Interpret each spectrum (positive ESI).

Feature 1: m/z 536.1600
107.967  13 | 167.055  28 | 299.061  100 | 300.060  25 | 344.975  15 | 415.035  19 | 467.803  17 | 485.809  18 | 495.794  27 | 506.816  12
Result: Reads as siloxane background ion. tR 438 s.

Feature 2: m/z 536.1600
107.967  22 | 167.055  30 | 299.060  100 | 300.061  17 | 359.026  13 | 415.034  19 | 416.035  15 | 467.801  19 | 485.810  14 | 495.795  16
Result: Reads as siloxane background ion. tR 431 s.

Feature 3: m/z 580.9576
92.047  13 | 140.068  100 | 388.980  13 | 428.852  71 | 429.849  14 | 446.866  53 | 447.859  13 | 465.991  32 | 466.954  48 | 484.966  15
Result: Reads as inorganic or metal-containing ion. tR 438 s.

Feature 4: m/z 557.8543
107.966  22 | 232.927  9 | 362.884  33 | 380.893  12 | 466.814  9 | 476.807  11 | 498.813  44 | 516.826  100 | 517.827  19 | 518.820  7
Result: Reads as inorganic or metal-containing ion. tR 432 s.

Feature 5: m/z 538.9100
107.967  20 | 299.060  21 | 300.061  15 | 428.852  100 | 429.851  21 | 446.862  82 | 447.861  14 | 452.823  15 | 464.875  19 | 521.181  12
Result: Reads as inorganic or metal-containing ion. tR 434 s.

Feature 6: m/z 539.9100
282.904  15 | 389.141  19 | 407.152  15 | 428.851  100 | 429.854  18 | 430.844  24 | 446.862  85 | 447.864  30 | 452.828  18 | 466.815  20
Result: Reads as inorganic or metal-containing ion. tR 439 s.

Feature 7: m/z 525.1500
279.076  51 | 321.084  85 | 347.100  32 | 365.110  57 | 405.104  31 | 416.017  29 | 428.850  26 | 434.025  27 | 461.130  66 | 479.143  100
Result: No annotation. tR 431 s.

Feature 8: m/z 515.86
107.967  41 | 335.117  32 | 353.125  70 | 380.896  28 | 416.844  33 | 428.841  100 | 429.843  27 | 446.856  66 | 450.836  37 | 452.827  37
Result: Reads as inorganic or metal-containing ion. tR 436 s.

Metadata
Source: Nostoc punctiforme
Acquired on: Q Exactive
Preparation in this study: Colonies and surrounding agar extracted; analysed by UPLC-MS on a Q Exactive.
Extract: colony and surrounding agar
Genotype: wild type
Strain: ATCC 29133 (PCC 73102)
Data set: Nostoc punctiforme ATCC 29133
Accession: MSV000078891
